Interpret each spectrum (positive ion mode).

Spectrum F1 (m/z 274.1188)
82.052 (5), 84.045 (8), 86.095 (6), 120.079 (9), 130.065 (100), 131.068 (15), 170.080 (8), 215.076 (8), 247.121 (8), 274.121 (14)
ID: Likely formula C14H15N3O3 ([M+H]+, ion C14H16N3O3+). (p = 0.80). Observed at 93 s.
Peaks: 84.045 C4H6NO+ | 130.065 C9H8N+ | 170.080 C8H12NO3+

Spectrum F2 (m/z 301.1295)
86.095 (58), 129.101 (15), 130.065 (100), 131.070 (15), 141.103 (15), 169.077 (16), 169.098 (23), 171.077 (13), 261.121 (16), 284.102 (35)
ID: Likely formula C15H16N4O3 ([M+H]+, ion C15H17N4O3+). A better scan would help confirm this. (p = 0.73). Observed at 89 s.
Peaks: 86.095 C5H12N+ | 130.065 C9H8N+ | 171.077 C10H9N3+• | 261.121 C14H17N2O3+ loss of CN2 | 284.102 C15H14N3O3+ loss of NH3

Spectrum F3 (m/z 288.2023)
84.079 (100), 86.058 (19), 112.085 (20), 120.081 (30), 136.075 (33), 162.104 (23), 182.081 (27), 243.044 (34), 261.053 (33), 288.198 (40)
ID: Unassigned. Observed at 77 s.

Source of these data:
Organism listed for the study: Homo sapiens
Acquired on: maXis
Study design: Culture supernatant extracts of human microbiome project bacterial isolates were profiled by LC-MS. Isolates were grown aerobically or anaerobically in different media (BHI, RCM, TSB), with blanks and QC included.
Run details: medium: brain heart infusion broth; material: culture supernatant; method: C18 reverse phase, positive ESI, maXis Impact HD; setting: anaerobic; extract: SPE, 100% methanol elution; strain: Lachnospiraceae sp. ICM7
Study: HMP cultures full set
Keywords: bacteria, cultures, gut
